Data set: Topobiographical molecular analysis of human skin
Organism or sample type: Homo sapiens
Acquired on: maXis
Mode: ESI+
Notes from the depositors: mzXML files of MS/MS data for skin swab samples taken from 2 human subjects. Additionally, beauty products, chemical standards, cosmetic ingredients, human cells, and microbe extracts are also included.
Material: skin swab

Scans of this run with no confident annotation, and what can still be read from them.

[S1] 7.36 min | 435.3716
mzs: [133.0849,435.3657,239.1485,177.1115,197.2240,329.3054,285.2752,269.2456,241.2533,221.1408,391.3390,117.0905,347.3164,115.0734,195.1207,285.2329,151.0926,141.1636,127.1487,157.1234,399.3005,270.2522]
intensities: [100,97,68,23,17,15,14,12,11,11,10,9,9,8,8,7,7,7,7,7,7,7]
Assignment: Ion C24H51O6+, likely [M+H]+ of C24H50O6; structure open.
Candidates for C24H50O6 [M+H]+, with the chance of each: CCCCCCCCCCCCCCOCCOCCOCCOCCOCCO: 38%; CCCCCCCCOCCOCCOCCOCCOCCOCCCCCC: 11%; something else: 51%

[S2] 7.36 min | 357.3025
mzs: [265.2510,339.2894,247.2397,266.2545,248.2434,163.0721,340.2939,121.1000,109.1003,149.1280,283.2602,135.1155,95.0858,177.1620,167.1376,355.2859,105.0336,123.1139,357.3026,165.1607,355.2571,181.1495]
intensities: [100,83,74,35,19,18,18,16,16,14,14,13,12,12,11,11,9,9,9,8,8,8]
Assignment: Losses from the precursor: H2O to 339.2894. A weak lead: MG 18:1, C21H40O4, [M+H]+.

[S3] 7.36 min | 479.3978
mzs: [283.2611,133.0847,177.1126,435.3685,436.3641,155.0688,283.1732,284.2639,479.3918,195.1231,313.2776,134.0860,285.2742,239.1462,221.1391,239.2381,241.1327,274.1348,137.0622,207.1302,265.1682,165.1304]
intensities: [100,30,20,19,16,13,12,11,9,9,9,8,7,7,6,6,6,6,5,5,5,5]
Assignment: Best ion formula, uncertain: C26H55O7+. This scan alone may not settle the call. Much of the strong signal is not assigned to this ion.

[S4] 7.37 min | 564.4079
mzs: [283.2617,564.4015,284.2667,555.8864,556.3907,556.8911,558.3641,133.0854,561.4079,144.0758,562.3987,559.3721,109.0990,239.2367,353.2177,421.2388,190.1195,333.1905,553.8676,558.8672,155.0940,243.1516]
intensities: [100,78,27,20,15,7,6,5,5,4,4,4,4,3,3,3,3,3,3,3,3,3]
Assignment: Best ion formula, uncertain: C27H59NNaO9+. This ion alone may not settle the call.

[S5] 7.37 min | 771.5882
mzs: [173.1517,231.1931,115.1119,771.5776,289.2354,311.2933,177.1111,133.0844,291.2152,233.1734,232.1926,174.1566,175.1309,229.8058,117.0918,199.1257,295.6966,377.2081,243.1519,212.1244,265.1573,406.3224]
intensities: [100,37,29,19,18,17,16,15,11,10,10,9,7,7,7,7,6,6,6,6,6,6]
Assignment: Best ion formula, uncertain: C40H83O13+. This scan alone may not settle the call.
Candidates for C40H82O13 [M+H]+, with the chance of each: CCCCOC(C)COC(C)COC(C)COC(C)COC(C)COC(C)COC(C)COC(C)COC(C)COC(C)COC(C)COC(C)CO: 9%; CCCCOCC(C)OCC(C)OCC(C)OCC(C)OCC(C)OCC(C)OCC(C)OCC(C)OCC(C)OCC(C)OCC(C)OCC(C)O: 6%; something else: 85%

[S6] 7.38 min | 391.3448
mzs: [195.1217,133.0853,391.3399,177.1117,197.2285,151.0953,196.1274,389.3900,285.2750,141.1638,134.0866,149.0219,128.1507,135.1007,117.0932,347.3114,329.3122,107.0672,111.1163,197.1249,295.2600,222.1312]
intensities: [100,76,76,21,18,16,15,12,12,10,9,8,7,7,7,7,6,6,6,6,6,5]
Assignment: [M+H]+ of C22H46O5; a weak lead is 2-[2-[2-(2-tetradecoxyethoxy)ethoxy]ethoxy]ethanol, CCCCCCCCCCCCCCOCCOCCOCCOCCO or something close to it.
Candidates for C22H46O5 [M+H]+, with the chance of each: 2-[2-[2-(2-tetradecoxyethoxy)ethoxy]ethoxy]ethanol, CCCCCCCCCCCCCCOCCOCCOCCOCCO: 50%; something else: 50%

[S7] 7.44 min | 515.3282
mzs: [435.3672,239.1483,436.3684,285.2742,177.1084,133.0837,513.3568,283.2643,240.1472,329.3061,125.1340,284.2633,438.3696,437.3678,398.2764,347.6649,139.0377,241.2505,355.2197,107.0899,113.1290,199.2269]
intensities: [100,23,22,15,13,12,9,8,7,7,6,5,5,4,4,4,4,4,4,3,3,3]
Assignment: [M+H]+ of C24H50O9S; a weak lead is CCCCCCCCCCCCCCOCCOCCOCCOCCOCCOS(=O)(=O)O or something close to it.
Candidates for C24H50O9S [M+H]+, with the chance of each: CCCCCCCCCCCCCCOCCOCCOCCOCCOCCOS(=O)(=O)O: 58%; something else: 42%

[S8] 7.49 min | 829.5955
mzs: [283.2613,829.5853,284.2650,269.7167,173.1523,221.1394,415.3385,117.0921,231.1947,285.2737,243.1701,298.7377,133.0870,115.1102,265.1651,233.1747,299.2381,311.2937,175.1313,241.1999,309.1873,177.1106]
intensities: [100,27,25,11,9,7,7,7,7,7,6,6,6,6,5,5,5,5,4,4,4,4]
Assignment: Best ion formula, uncertain: C46H86O10P+. This ion alone may not settle the call.

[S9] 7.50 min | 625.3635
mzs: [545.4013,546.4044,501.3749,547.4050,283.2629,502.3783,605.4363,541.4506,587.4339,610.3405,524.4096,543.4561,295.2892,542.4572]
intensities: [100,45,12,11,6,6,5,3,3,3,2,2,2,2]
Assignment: Best ion formula, uncertain: C28H58NaO11S+. This scan alone may not settle the call.
Candidates for C28H58O11S [M+Na]+, with the chance of each: CCCCCCCCCCCCCCOCCOCCOCCOCCOCCOCCOCCOS(=O)(=O)O: 27%; something else: 73%

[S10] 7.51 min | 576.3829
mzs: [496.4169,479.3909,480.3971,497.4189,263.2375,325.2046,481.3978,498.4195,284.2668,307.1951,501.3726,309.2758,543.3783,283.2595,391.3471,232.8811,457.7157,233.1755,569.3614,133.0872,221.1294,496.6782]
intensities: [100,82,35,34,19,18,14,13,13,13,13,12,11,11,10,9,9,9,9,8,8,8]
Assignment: Best ion formula, uncertain: C26H58NO10S+. This ion alone may not settle the call.

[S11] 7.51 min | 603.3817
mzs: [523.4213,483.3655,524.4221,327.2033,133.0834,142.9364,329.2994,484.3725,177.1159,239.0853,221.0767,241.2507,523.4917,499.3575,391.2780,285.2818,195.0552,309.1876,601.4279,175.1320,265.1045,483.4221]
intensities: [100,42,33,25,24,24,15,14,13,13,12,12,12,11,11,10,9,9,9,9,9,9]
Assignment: Best ion formula, uncertain: C28H59O11S+. This ion alone may not settle the call.

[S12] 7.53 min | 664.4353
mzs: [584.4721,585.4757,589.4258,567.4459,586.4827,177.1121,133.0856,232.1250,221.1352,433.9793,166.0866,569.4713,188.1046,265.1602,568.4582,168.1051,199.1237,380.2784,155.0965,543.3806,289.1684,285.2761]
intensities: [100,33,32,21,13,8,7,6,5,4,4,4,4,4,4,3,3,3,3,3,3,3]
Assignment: Best ion formula, uncertain: C30H66NO12S+.

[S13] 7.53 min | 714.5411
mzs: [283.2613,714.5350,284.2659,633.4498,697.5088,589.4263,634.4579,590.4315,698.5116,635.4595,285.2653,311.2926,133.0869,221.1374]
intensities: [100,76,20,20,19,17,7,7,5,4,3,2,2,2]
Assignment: Losses from the precursor: NH3 to 697.5088. Best ion formula, uncertain: C36H76NO12+. This scan alone may not settle the call.
Candidates for C36H72O12 [M+NH4]+, with the chance of each: CCCCCCCCCCCCCCCC(=O)OCCOCCOCCOCCOCCOCCOCCOCCOCCOCCO: 45%; something else: 55%

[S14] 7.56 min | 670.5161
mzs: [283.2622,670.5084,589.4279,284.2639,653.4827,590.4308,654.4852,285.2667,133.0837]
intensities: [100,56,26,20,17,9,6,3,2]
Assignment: Losses from the precursor: NH3 to 653.4827. Ion C34H72NO11+, likely [M+NH4]+ of C34H68O11; structure open. This scan alone may not settle the call.
Candidates for C34H68O11 [M+NH4]+, with the chance of each: CCCCCCCCCCCCCCCC(=O)OCCOCCOCCOCCOCCOCCOCCOCCOCCO: 49%; something else: 51%

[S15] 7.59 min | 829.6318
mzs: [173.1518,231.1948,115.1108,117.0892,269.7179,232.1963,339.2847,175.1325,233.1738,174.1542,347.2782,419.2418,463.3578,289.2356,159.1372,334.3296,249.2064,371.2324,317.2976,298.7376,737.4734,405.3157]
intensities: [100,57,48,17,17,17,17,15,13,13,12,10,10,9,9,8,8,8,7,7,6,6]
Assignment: Ion C43H89O14+, likely [M+H]+ of C43H88O14; structure open. This scan alone may not settle the call.
Candidates for C43H88O14 [M+H]+, with the chance of each: CCCCOC(C)COC(C)COC(C)COC(C)COC(C)COC(C)COC(C)COC(C)COC(C)COC(C)COC(C)COC(C)COC(C)CO: 13%; CCCCOCC(C)OCC(C)OCC(C)OCC(C)OCC(C)OCC(C)OCC(C)OCC(C)OCC(C)OCC(C)OCC(C)OCC(C)OCC(C)O (in silico): 6%; CCCCOCCCOCCCOCCCOCCCOCCCOCCCOCCCOCCCOCCCOCCCOCCCOCCCOCCCO: 4%; something else: 77%

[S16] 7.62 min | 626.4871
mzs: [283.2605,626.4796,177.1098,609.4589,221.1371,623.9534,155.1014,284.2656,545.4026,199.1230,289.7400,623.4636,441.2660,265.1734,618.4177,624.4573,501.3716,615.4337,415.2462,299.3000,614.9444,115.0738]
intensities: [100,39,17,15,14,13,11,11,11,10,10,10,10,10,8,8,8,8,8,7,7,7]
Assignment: Losses from the precursor: NH3 to 609.4589. [M+NH4]+ of C32H64O10; a weak lead is CCCCCCCCCCCCCCCC(=O)OCCOCCOCCOCCOCCOCCOCCOCCO or something close to it. This scan alone may not settle the call.
Candidates for C32H64O10 [M+NH4]+, with the chance of each: CCCCCCCCCCCCCCCC(=O)OCCOCCOCCOCCOCCOCCOCCOCCO: 63%; something else: 37%

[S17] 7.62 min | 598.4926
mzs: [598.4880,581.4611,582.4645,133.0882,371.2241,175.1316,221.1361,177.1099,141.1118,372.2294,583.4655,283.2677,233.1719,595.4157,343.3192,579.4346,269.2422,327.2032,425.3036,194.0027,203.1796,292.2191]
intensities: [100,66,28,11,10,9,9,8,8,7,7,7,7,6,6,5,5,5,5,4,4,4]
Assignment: Losses from the precursor: NH3 to 581.4611. Ion C31H68NO9+, likely [M+NH4]+ of C31H64O9; structure open. This scan alone may not settle the call.
Candidates for C31H64O9 [M+NH4]+, with the chance of each: CCCCCCCCCCCCCCCOCCOCCOCCOCCOCCOCCOCCOCCO: 32%; something else: 68%

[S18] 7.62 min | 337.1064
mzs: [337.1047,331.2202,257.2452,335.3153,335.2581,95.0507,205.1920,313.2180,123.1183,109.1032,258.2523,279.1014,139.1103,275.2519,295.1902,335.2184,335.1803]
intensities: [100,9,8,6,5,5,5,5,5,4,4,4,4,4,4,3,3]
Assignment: Best ion formula, uncertain: C18H18NaO5+. This ion alone may not settle the call.

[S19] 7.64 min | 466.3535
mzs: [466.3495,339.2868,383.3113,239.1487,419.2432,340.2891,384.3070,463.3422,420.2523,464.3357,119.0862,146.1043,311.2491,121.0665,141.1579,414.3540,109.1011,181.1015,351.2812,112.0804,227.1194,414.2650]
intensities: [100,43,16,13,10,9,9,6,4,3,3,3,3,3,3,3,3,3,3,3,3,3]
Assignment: Best ion formula, uncertain: C25H49NNaO5+. This ion alone may not settle the call.

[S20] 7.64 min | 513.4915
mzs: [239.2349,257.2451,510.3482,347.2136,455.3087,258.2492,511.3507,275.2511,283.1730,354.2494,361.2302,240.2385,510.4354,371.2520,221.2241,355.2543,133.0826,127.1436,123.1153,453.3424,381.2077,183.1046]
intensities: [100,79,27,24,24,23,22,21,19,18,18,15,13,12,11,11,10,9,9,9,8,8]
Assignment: Ion formula C32H65O4+; adduct and structure open. This scan alone may not settle the call. Much of the strong signal is not assigned to this ion.

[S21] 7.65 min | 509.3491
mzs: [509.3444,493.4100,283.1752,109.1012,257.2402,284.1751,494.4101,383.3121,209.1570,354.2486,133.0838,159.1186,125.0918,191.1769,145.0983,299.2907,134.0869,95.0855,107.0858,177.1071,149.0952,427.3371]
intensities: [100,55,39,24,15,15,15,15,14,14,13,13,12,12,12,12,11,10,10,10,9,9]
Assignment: Best ion formula, uncertain: C27H50NaO7+. This ion alone may not settle the call.

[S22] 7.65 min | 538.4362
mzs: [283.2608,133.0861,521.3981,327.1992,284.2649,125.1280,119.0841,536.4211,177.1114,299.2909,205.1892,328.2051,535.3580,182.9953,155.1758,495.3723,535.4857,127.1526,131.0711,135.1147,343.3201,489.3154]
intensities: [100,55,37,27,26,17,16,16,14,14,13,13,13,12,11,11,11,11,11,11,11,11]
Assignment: [M+NH4]+ of C28H56O8; a weak lead is CCCCCCCCCCCCCCCC(=O)OCCOCCOCCOCCOCCOCCO or something close to it. This scan alone may not settle the call.
Candidates for C28H56O8 [M+NH4]+, with the chance of each: CCCCCCCCCCCCCCCC(=O)OCCOCCOCCOCCOCCOCCO: 53%; something else: 47%
